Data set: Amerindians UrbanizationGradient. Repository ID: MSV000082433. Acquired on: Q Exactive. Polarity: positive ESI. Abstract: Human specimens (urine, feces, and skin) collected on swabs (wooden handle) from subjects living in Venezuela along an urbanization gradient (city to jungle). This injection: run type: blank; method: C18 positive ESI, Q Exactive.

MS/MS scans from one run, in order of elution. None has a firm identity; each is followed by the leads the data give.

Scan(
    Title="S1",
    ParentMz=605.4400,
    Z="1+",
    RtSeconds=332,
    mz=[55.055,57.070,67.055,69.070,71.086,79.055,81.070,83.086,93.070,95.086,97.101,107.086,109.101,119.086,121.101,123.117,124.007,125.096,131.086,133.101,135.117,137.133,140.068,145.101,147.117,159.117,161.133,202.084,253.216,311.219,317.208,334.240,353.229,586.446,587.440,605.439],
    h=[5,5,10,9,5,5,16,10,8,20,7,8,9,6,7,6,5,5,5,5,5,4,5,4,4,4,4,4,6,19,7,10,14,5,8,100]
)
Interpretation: Tentative composition C36H61O7+. This scan alone may not settle the call. (p = 0.89).
Annotated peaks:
55.055 C4H7+
57.070 C4H9+
67.055 C5H7+
69.070 C5H9+
71.086 C5H11+
79.055 C6H7+
81.070 C6H9+
83.086 C6H11+
93.070 C7H9+
95.086 C7H11+
97.101 C7H13+
107.086 C8H11+
109.101 C8H13+
119.086 C9H11+
123.117 C9H15+
125.096 C8H13O+
131.086 C10H11+
133.101 C10H13+
135.117 C10H15+
137.133 C10H17+
145.101 C11H13+
147.117 C11H15+
159.117 C12H15+
161.133 C12H17+
253.216 C16H29O2+
605.439 C36H61O7+ precursor

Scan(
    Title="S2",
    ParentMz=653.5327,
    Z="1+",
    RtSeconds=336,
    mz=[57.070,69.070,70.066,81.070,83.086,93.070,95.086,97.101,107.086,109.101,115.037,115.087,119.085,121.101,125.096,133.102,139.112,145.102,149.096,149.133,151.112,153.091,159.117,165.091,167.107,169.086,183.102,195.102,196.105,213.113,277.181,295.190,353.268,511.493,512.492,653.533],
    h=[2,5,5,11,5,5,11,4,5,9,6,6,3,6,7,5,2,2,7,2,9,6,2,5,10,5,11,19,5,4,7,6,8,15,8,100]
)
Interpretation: Small ions: 159.117 C12H15+, 151.112 C10H15O+, 149.133 C11H17+, 145.102 C11H13+, 133.102 C10H13+, 119.085 C9H11+, 115.087 C5H11N2O+, 109.101 C8H13+, 107.086 C8H11+, 97.101 C7H13+, 95.086 C7H11+, 93.070 C7H9+, 83.086 C6H11+, 81.070 C6H9+, 70.066 C4H8N+, 69.070 C5H9+, 57.070 C4H9+. Often a marker: 70.066 (proline immonium); isomers are possible.

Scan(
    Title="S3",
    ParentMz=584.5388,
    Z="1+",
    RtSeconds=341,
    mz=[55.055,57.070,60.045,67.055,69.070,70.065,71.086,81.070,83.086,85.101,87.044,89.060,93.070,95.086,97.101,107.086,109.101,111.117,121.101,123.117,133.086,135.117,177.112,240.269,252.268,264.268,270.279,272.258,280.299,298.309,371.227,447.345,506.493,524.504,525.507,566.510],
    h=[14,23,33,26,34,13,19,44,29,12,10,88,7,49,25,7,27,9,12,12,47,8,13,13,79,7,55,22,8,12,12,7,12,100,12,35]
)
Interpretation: Neutral losses: C6H6 to 506.493. Small ions: 135.117 C10H15+, 123.117 C9H15+, 111.117 C8H15+, 109.101 C8H13+, 107.086 C8H11+, 97.101 C7H13+, 95.086 C7H11+, 93.070 C7H9+, 89.060 C4H9O2+, 87.044 C4H7O2+, 85.101 C6H13+, 83.086 C6H11+, 81.070 C6H9+, 71.086 C5H11+, 70.065 C4H8N+, 69.070 C5H9+, 67.055 C5H7+, 60.045 C2H6NO+, 57.070 C4H9+, 55.055 C4H7+. Often a marker: 89.060 (polyethylene glycol unit); isomers are possible.

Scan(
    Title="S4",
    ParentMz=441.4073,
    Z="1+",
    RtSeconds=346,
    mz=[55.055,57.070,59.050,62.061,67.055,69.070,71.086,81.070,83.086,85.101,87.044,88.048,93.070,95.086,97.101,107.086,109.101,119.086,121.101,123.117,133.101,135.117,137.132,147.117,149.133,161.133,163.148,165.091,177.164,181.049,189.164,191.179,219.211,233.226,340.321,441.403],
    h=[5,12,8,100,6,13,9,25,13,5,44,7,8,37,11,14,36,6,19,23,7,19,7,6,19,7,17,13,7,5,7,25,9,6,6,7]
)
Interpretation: Ion formula C31H53O+; adduct and structure open. (p = 0.91).
Annotated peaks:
55.055 C4H7+
57.070 C4H9+
59.050 C3H7O+
67.055 C5H7+
69.070 C5H9+
71.086 C5H11+
81.070 C6H9+
83.086 C6H11+
85.101 C6H13+
93.070 C7H9+
95.086 C7H11+
97.101 C7H13+
107.086 C8H11+
109.101 C8H13+
119.086 C9H11+
123.117 C9H15+
133.101 C10H13+
135.117 C10H15+
137.132 C10H17+
147.117 C11H15+
149.133 C11H17+
161.133 C12H17+
163.148 C12H19+
177.164 C13H21+
189.164 C14H21+
191.179 C14H23+
219.211 C16H27+
233.226 C17H29+
Candidates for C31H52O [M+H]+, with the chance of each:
24-methylenecycloartanol, C=C(CCC(C)C1CCC2(C)C3CCC4C(C)(C)C(O)CCC45CC35CCC12C)C(C)C 10%
Eburicol, C=C(CCC(C)C1CCC2(C)C3=C(CCC12C)C1(C)CCC(O)C(C)(C)C1CC3)C(C)C 6%
none of these 84%

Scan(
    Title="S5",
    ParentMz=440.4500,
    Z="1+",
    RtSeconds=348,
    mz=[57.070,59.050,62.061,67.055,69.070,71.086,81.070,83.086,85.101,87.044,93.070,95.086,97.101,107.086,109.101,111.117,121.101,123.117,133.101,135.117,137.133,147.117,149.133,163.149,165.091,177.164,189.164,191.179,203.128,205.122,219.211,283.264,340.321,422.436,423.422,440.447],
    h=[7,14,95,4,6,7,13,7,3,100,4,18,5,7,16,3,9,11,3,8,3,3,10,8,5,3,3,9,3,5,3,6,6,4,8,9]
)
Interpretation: Small ions: 163.149 C12H19+, 149.133 C11H17+, 135.117 C10H15+, 123.117 C9H15+, 109.101 C8H13+, 107.086 C8H11+, 95.086 C7H11+, 87.044 C4H7O2+, 83.086 C6H11+, 81.070 C6H9+, 71.086 C5H11+, 69.070 C5H9+, 62.061 C2H8NO+, 59.050 C3H7O+, 57.070 C4H9+.

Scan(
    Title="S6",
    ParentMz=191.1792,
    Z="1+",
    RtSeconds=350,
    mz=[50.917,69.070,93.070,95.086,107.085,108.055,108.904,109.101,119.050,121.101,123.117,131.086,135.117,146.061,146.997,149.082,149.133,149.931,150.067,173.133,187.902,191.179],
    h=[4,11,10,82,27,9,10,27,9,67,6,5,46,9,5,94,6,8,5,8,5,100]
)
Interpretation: Ion formula C14H23+; adduct and structure open. (p = 1.00).
Annotated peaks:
69.070 C5H9+
93.070 C7H9+
95.086 C7H11+
107.085 C8H11+
109.101 C8H13+
123.117 C9H15+
135.117 C10H15+
149.133 C11H17+
191.179 C14H23+ precursor
Candidates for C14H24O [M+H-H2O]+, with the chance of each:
CC1(C)CCCC2(C)C(CO)=CCCC12 10%
none of these 90%

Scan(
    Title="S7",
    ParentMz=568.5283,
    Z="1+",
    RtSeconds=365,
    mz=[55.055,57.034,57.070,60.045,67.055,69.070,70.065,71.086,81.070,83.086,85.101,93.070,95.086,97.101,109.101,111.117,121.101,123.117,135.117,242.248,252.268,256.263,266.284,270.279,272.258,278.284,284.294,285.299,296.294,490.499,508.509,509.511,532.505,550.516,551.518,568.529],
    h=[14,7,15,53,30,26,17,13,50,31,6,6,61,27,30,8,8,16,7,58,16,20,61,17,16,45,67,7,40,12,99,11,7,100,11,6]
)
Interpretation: C35H70NO4+; most likely C35H69NO4 as [M+H]+. No structure assigned. (p = 0.89).
Annotated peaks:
55.055 C4H7+
57.034 C3H5O+
57.070 C4H9+
60.045 C2H6NO+
67.055 C5H7+
69.070 C5H9+
70.065 C4H8N+
71.086 C5H11+
81.070 C6H9+
83.086 C6H11+
85.101 C6H13+
93.070 C7H9+
95.086 C7H11+
97.101 C7H13+
109.101 C8H13+
111.117 C8H15+
123.117 C9H15+
135.117 C10H15+
242.248 C15H32NO+
252.268 C17H34N+
256.263 C16H34NO+
266.284 C18H36N+
270.279 C17H36NO+
272.258 C16H34NO2+
278.284 C19H36N+
284.294 C18H38NO+
296.294 C19H38NO+
490.499 C33H64NO+
508.509 C33H66NO2+
568.529 C35H70NO4+ precursor

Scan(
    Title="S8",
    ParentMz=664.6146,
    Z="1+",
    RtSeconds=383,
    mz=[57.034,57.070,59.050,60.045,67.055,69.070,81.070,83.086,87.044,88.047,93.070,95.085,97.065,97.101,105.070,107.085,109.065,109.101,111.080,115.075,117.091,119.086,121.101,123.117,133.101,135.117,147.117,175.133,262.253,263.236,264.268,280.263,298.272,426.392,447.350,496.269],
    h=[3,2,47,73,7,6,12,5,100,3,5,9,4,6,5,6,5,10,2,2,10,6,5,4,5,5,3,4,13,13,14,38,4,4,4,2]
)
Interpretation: Tentative formulas, best first: C42H83NO2P+, score 0.23. Small ions: 133.101 C10H13+, 119.086 C9H11+, 109.101 C8H13+, 107.085 C8H11+, 97.101 C7H13+, 95.085 C7H11+, 87.044 C4H7O2+, 81.070 C6H9+, 69.070 C5H9+, 67.055 C5H7+, 60.045 C2H6NO+, 59.050 C3H7O+.

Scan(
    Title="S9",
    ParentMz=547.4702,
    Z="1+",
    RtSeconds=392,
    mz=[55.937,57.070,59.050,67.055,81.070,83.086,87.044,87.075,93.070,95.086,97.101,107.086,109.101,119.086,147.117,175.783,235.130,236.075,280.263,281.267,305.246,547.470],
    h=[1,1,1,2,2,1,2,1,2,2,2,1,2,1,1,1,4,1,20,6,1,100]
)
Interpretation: Small ions: 147.117 C11H15+, 119.086 C9H11+, 109.101 C8H13+, 97.101 C7H13+, 95.086 C7H11+, 93.070 C7H9+, 87.044 C4H7O2+, 83.086 C6H11+, 81.070 C6H9+, 67.055 C5H7+, 59.050 C3H7O+, 57.070 C4H9+.

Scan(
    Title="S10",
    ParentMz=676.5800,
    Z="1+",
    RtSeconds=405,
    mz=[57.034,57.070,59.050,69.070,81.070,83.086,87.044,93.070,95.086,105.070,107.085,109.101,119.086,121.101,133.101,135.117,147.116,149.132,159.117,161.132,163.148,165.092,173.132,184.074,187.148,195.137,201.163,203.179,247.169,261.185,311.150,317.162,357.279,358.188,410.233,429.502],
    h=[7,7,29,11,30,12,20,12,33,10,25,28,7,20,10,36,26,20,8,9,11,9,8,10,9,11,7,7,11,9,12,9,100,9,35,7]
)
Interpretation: Small ions: 173.132 C13H17+, 163.148 C12H19+, 161.132 C12H17+, 159.117 C12H15+, 149.132 C11H17+, 147.116 C11H15+, 135.117 C10H15+, 133.101 C10H13+, 119.086 C9H11+, 109.101 C8H13+, 107.085 C8H11+, 105.070 C8H9+, 95.086 C7H11+, 93.070 C7H9+, 87.044 C4H7O2+, 83.086 C6H11+, 81.070 C6H9+, 69.070 C5H9+, 59.050 C3H7O+, 57.070 C4H9+, 57.034 C3H5O+.

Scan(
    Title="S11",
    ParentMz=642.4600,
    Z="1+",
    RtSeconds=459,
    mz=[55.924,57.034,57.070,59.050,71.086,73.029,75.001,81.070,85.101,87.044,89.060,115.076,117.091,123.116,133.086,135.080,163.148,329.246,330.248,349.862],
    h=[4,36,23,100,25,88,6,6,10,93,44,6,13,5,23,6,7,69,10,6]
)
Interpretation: Tentative formulas, best first: C35H64NO9+, score 0.22. Small ions: 163.148 C12H19+, 123.116 C9H15+, 115.076 C6H11O2+, 89.060 C4H9O2+, 87.044 C4H7O2+, 85.101 C6H13+, 81.070 C6H9+, 73.029 C3H5O2+, 71.086 C5H11+, 59.050 C3H7O+, 57.070 C4H9+, 57.034 C3H5O+. Often a marker: 89.060 (polyethylene glycol unit); isomers are possible.

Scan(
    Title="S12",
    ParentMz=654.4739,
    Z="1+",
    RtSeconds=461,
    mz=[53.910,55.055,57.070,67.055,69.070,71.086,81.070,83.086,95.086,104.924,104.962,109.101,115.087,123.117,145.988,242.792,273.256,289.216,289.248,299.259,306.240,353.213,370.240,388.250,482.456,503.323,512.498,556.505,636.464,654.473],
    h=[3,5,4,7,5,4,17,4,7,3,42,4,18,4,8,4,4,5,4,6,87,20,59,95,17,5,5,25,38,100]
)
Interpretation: Tentative composition C35H69NNaO6S+. This ion alone may not settle the call. (p = 0.76).
Annotated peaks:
55.055 C4H7+
67.055 C5H7+
69.070 C5H9+
71.086 C5H11+
81.070 C6H9+
95.086 C7H11+
104.962 H2NaO3S+
109.101 C8H13+
123.117 C9H15+
145.988 C2H5NNaO3S+
289.216 C19H29O2+
299.259 C18H35O3+
306.240 C17H33NNaO2+
482.456 C30H60NO3+
556.505 C35H67NNaO2+
636.464 C35H67NNaO5S+
654.473 C35H69NNaO6S+ precursor

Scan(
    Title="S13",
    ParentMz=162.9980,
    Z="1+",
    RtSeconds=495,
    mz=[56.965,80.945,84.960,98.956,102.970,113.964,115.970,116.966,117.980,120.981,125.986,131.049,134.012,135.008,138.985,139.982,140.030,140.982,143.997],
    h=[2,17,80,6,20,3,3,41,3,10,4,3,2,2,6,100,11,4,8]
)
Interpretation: Likely inorganic or metal-containing ion. This scan alone may not settle the call. (p = 0.78)
